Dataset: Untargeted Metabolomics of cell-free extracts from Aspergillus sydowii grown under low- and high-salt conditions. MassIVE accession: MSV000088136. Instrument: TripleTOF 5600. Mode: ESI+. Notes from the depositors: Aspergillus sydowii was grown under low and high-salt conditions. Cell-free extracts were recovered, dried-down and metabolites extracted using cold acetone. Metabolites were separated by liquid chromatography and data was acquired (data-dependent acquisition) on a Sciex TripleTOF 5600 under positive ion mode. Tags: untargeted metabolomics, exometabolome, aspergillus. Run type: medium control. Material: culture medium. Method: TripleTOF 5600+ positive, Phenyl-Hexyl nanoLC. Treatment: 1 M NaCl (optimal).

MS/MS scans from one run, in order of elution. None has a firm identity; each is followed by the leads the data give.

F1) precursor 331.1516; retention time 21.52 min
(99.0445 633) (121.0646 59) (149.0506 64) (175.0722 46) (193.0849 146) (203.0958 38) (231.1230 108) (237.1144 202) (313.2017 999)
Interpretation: Ion C19H23O5+, likely [M+H]+ of C19H22O5; structure open.
Peaks: 99.0445 C5H7O2+; 121.0646 C8H9O+; 193.0849 C11H13O3+; 231.1230 C11H19O5+; 237.1144 C13H17O4+ loss of C6H6O
Chance of each structure for C19H22O5 [M+H]+: O=C(CCOCCOc1ccccc1)OCCOc1ccccc1 (in silico): 21%; something else: 79%

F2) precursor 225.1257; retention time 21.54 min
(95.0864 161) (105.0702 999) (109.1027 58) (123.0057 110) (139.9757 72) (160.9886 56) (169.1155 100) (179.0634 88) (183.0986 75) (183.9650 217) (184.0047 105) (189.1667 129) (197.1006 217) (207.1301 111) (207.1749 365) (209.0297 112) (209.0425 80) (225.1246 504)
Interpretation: By mass alone: 109.1027 C8H13+, 95.0864 C7H11+. Formula: undetermined. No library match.

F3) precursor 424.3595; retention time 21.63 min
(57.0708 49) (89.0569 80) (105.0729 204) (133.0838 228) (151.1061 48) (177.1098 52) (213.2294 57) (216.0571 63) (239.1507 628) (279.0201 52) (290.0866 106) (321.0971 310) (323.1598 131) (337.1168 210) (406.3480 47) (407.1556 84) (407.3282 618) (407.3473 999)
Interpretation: Ion formula probably C22H50NO6+.

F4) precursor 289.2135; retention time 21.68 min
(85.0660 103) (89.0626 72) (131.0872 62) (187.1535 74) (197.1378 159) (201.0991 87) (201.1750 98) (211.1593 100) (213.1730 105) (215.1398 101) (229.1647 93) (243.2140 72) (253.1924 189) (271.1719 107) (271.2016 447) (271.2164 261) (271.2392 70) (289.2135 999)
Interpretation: Formula: undetermined. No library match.

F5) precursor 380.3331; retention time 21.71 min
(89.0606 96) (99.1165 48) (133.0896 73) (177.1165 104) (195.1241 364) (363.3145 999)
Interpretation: Likely 3,6,9,12-Tetraoxatetracosan-1-ol, CCCCCCCCCCCCOCCOCCOCCOCCO or a close isomer (C20H42O5, [M+NH4]+). Likely class: Organooxygen compounds.
Peaks: 99.1165 C7H15+; 195.1241 C8H19O5+; 363.3145 C20H43O5+ loss of NH3
Chance of each structure for C20H42O5 [M+NH4]+: 3,6,9,12-Tetraoxatetracosan-1-ol, CCCCCCCCCCCCOCCOCCOCCOCCO: 72%; 2-[2-[2-[2-(9-methylundecoxy)ethoxy]ethoxy]ethoxy]ethanol, CCC(C)CCCCCCCCOCCOCCOCCOCCO: 3%; 2-[2-[2-[2-(10-methylundecoxy)ethoxy]ethoxy]ethoxy]ethanol, CC(C)CCCCCCCCCOCCOCCOCCOCCO: 3%; something else: 22%

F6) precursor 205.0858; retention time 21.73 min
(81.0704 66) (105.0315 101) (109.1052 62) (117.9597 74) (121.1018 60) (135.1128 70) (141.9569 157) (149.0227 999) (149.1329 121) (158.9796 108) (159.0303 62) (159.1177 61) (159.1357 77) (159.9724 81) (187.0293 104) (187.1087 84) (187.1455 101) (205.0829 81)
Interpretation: Ion formula probably C12H13O3+. A better scan would help confirm this.
Peaks: 81.0704 C6H9+; 121.1018 C9H13+ loss of C3O3; 149.0227 C8H5O3+ loss of C4H8

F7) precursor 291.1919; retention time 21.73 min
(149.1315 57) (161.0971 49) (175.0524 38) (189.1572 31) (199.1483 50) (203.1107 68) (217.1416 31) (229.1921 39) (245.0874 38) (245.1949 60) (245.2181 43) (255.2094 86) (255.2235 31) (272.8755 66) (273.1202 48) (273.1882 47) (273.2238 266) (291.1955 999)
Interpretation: Ion formula C16H28NaO3+; adduct and structure open. This ion alone may not settle the call.

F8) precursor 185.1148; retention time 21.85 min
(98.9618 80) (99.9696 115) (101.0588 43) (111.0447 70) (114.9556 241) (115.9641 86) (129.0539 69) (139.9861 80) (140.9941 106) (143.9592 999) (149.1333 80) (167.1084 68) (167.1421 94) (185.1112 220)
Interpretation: Ion formula probably C10H17O3+. The call may need more than this one scan. Much of the strong signal is not assigned to this ion.
